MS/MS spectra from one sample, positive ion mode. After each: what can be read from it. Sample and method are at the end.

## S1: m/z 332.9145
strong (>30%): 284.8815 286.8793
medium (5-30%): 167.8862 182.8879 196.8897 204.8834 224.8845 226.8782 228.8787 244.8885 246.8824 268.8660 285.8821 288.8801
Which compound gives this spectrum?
Reads as inorganic or metal-containing ion. Eluted at 614 s.

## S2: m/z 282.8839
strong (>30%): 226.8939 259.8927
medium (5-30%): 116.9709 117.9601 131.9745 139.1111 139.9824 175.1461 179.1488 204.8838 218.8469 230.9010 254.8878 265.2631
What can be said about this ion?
Reads as inorganic or metal-containing ion. Eluted at 614 s.

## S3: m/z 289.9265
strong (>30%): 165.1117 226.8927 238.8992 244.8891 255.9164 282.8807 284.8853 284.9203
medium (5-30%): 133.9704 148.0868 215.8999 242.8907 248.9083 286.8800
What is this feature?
Reads as inorganic or metal-containing ion. Eluted at 615 s.

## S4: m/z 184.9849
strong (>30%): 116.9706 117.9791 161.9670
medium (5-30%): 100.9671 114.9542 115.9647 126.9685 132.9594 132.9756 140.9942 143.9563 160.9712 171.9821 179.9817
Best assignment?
Reads as inorganic or metal-containing ion. Eluted at 615 s.

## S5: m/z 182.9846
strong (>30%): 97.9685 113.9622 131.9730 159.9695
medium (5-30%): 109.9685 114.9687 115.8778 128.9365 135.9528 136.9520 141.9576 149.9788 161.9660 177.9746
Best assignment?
Reads as inorganic or metal-containing ion. Eluted at 616 s.

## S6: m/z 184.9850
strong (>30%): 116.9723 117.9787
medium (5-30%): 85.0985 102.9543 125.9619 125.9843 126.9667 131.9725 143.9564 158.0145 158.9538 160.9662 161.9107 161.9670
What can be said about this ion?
Reads as inorganic or metal-containing ion. Eluted at 617 s.

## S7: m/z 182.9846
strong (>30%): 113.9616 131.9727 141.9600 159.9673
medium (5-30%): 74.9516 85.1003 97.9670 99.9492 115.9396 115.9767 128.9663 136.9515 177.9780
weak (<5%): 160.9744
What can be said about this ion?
Reads as inorganic or metal-containing ion. Eluted at 617 s.

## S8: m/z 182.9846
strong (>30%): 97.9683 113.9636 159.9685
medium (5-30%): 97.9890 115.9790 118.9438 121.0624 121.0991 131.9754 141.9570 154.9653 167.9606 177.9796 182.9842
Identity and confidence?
Reads as inorganic or metal-containing ion. Eluted at 618 s.

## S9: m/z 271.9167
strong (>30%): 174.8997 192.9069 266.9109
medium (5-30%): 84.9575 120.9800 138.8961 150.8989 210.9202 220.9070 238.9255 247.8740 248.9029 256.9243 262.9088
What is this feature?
Reads as inorganic or metal-containing ion. Eluted at 618 s.

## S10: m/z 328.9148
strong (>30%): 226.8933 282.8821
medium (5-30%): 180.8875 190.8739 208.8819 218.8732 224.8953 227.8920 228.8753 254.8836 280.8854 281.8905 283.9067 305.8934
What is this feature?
Reads as inorganic or metal-containing ion. Eluted at 619 s.

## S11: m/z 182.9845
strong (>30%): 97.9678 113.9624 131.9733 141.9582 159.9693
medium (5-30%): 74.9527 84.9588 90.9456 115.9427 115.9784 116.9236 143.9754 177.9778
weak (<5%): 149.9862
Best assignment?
Reads as inorganic or metal-containing ion. Eluted at 620 s.

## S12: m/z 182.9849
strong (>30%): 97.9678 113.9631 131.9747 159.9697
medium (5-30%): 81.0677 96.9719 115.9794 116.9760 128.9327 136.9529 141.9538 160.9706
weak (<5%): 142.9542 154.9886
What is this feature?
Reads as inorganic or metal-containing ion. Eluted at 621 s.

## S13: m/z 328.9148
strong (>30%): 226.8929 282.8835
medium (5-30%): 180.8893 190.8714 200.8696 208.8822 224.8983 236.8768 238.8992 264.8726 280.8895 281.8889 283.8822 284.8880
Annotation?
Reads as inorganic or metal-containing ion. Eluted at 621 s.

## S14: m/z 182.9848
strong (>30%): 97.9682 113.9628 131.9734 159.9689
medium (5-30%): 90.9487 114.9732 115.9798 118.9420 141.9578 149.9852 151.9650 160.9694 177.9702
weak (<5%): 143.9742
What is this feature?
Reads as inorganic or metal-containing ion. Eluted at 622 s.

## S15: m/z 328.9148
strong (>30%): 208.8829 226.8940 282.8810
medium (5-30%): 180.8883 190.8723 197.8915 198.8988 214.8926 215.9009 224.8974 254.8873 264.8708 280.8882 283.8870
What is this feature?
Reads as inorganic or metal-containing ion. Eluted at 622 s.

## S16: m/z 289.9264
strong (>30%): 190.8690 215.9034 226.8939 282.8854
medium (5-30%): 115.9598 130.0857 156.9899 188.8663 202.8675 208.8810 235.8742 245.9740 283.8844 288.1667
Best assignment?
Reads as inorganic or metal-containing ion. Eluted at 622 s.

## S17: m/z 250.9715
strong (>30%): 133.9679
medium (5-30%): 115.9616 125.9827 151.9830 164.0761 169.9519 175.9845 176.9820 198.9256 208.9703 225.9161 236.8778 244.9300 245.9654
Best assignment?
Reads as inorganic or metal-containing ion. Eluted at 623 s.

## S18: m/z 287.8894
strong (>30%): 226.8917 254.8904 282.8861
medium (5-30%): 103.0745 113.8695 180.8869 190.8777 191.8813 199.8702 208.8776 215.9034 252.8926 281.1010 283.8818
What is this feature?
Reads as inorganic or metal-containing ion. A better scan would help confirm this. Eluted at 626 s.

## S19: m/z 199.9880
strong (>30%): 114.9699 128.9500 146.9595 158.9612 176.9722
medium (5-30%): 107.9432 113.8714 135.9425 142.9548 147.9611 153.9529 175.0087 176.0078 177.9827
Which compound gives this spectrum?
Reads as inorganic or metal-containing ion. Eluted at 627 s.

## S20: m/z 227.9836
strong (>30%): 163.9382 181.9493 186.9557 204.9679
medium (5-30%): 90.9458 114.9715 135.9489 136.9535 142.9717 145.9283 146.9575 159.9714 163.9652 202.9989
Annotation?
Reads as inorganic or metal-containing ion. Eluted at 627 s.

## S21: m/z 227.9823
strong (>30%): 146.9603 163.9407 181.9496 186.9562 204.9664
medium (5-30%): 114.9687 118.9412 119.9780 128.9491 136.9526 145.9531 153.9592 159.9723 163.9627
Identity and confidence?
Reads as inorganic or metal-containing ion. Eluted at 628 s.

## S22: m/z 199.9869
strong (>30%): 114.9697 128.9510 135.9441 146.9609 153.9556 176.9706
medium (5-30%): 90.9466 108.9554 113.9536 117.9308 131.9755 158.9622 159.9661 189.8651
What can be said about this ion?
Reads as inorganic or metal-containing ion. Eluted at 628 s.

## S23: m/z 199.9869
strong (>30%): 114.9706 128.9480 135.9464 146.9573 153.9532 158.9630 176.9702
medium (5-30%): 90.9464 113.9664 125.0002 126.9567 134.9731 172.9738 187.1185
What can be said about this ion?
Reads as inorganic or metal-containing ion. Eluted at 629 s.

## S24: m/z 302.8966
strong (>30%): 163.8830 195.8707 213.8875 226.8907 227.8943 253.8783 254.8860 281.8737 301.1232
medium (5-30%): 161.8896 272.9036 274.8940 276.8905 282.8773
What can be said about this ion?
Reads as inorganic or metal-containing ion. Eluted at 629 s.

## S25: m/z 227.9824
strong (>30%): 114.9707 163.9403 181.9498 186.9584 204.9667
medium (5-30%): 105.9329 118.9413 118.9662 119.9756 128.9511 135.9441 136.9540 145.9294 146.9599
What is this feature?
Reads as inorganic or metal-containing ion. Eluted at 630 s.

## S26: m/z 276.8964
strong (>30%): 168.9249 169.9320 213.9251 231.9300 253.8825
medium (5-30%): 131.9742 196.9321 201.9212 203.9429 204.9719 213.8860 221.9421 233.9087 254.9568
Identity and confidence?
Reads as inorganic or metal-containing ion. Eluted at 630 s.

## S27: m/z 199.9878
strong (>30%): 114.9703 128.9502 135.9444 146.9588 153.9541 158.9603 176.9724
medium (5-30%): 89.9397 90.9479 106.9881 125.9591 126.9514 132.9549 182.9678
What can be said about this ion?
Reads as inorganic or metal-containing ion. Eluted at 630 s.

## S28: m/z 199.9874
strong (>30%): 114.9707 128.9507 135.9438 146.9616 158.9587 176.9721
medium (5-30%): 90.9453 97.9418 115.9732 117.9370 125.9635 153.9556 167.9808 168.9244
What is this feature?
Reads as inorganic or metal-containing ion. Eluted at 631 s.

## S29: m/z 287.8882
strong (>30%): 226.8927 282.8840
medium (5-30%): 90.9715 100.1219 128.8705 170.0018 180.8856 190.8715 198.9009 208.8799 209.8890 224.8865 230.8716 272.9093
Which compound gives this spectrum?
Reads as inorganic or metal-containing ion. Eluted at 631 s.

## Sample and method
Organism or sample type: Homo sapiens
MS platform: maXis
Study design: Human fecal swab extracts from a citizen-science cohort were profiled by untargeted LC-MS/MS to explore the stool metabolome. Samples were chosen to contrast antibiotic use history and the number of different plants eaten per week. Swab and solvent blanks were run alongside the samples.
Extract: 90% ethanol
Material: feces (swab extract)
Study: AMG 500 09202016
